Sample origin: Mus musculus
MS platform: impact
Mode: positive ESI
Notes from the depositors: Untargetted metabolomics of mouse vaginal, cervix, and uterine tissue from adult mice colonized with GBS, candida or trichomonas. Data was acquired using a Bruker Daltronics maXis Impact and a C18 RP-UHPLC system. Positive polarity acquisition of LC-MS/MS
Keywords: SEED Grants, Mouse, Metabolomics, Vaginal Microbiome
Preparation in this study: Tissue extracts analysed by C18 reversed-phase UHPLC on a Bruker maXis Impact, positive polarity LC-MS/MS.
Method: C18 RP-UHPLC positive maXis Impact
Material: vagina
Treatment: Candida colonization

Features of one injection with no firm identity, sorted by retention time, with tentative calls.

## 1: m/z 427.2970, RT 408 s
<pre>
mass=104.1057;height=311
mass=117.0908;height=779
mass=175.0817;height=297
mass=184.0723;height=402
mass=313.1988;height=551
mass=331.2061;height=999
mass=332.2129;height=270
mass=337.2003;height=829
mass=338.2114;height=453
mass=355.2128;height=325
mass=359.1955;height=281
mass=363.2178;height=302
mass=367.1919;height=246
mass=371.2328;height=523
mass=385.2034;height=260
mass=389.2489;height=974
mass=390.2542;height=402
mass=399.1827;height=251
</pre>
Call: Mass differences fit C4H8 to 371.2328. Small ions: 104.1057 C5H14NO+.

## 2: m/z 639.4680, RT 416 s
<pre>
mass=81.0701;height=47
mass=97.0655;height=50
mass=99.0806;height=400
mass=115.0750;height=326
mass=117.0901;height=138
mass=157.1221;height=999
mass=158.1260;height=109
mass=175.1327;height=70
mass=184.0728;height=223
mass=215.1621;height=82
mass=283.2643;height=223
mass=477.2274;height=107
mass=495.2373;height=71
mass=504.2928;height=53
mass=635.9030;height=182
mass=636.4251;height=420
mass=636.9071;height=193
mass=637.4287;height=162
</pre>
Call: Best ion formula, uncertain: C33H67O11+.
Fragment ions: 283.2643 = C18H35O2+; 184.0728 = C9H12O4+•; 175.1327 = C9H19O3+; 157.1221 = C9H17O2+; 117.0901 = C6H13O2+; 115.0750 = C6H11O2+; 99.0806 = C6H11O+; 97.0655 = C6H9O+; 81.0701 = C6H9+
Ranked candidates for C33H68O12 [M+H-H2O]+: PPG (11), CC(O)COC(C)COC(C)COC(C)COC(C)COC(C)COC(C)COC(C)COC(C)COC(C)COC(C)CO 0.17; none of these 0.83

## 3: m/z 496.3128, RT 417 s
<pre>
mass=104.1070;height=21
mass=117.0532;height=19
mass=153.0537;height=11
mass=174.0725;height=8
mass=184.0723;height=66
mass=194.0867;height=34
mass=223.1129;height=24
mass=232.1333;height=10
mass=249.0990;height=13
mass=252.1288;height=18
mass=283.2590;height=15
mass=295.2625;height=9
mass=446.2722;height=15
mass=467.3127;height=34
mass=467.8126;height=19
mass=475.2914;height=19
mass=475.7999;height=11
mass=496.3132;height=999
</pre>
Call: Small ions: 104.1070 C5H14NO+.

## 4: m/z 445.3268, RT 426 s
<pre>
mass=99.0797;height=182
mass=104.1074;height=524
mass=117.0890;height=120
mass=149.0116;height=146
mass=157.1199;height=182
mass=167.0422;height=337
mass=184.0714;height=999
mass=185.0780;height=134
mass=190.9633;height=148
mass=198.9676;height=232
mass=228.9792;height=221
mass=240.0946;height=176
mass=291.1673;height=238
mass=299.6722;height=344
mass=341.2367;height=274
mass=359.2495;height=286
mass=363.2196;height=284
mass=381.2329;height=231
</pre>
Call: Small ions: 104.1074 C5H14NO+.

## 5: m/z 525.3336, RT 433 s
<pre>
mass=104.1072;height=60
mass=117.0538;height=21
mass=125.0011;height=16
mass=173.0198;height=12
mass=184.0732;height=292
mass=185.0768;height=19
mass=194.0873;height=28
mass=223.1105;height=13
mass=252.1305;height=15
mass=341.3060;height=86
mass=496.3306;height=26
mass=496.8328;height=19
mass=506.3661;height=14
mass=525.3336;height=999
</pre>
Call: Small ions: 117.0538 C5H9O3+, 104.1072 C5H14NO+.

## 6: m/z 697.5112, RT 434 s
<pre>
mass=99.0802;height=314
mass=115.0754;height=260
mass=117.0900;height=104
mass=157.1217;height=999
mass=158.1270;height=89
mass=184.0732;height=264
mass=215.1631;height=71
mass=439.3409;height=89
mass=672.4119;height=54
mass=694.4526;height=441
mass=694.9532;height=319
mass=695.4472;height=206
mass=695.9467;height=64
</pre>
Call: Best ion formula, uncertain: C36H73O12+.
Fragment ions: 215.1631 = C12H23O3+; 184.0732 = C9H12O4+•; 157.1217 = C9H17O2+; 117.0900 = C6H13O2+; 115.0754 = C6H11O2+; 99.0802 = C6H11O+
Ranked candidates for C36H72O12 [M+H]+: C=CCOCC(C)OCC(C)OCC(C)OCC(C)OCC(C)OCC(C)OCC(C)OCC(C)OCC(C)OCC(C)OCC(C)O (in silico) 0.09; C=CCOC(C)COC(C)COC(C)COC(C)COC(C)COC(C)COC(C)COC(C)COC(C)COC(C)COC(C)CO (in silico) 0.03; none of these 0.88

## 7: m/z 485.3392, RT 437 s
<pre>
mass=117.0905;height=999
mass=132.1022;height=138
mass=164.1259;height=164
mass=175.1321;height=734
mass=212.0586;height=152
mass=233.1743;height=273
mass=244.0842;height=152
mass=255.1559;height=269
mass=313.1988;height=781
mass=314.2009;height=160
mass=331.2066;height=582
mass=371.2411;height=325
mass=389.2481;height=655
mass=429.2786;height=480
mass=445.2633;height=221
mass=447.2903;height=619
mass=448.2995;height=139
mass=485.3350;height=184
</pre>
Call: Small ions: 132.1022 C6H14NO2+.

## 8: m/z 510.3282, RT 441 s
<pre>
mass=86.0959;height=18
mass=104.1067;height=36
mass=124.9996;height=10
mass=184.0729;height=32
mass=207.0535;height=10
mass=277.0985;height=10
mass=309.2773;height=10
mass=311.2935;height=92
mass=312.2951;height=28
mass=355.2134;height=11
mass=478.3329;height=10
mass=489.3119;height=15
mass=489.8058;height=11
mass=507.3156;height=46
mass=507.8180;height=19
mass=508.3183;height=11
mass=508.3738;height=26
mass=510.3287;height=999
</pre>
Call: Small ions: 104.1067 C5H14NO+, 86.0959 C5H12N+.

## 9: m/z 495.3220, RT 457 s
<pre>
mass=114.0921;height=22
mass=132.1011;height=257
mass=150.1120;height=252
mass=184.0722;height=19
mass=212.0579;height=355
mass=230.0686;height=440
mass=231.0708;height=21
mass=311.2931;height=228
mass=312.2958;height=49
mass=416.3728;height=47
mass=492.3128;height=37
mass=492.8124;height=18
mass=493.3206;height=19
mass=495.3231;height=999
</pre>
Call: Small ions: 150.1120 C6H16NO3+. Tentative formulas, best first: C30H43N2O4+ (score 0.19, explains 66%).

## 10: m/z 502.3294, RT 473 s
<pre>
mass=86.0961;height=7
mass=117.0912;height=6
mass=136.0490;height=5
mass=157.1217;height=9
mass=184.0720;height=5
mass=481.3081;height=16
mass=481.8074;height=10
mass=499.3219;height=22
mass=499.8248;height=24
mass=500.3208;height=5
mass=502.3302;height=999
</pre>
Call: Best ion formula, uncertain: C26H49NO6P+.

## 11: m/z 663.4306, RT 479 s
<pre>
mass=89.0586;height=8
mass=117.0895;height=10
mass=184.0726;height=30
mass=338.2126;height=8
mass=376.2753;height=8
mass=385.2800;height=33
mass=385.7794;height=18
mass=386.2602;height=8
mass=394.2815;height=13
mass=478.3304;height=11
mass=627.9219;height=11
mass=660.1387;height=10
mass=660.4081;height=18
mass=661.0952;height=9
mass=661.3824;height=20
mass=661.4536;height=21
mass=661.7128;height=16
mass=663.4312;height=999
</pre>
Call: Small ions: 89.0586 C4H9O2+.

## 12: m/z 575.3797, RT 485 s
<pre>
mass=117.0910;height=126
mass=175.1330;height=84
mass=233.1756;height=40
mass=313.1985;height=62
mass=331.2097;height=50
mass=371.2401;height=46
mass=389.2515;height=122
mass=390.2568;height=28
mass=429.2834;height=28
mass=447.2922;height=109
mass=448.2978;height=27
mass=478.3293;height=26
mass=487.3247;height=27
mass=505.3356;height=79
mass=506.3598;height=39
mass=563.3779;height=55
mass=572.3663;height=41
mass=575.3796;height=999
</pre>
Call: Not annotated.

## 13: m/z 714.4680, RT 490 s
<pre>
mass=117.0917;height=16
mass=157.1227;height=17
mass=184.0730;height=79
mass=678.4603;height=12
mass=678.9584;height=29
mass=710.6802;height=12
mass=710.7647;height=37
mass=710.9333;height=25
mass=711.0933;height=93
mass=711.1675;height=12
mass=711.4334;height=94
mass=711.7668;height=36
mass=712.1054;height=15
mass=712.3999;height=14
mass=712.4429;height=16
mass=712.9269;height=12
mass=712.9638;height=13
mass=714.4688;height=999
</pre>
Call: Small ions: 157.1227 C9H17O2+, 117.0917 C6H13O2+.

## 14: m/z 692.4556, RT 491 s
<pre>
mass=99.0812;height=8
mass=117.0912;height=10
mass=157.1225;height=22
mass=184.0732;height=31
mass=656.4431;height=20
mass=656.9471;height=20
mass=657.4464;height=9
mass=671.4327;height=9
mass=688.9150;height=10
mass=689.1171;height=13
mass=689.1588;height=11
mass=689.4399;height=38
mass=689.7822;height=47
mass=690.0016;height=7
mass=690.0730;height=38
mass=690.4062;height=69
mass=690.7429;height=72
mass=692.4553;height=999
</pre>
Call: Small ions: 157.1225 C9H17O2+, 117.0912 C6H13O2+, 99.0812 C6H11O+.

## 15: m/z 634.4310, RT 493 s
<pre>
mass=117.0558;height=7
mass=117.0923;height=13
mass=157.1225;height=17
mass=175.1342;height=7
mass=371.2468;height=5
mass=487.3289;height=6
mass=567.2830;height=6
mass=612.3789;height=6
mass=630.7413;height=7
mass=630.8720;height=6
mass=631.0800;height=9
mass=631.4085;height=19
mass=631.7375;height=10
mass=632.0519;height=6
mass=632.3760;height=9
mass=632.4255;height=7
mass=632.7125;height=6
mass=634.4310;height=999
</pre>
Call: Best ion formula, uncertain: C36H60NO8+. Another ion of the same compound would help confirm this.
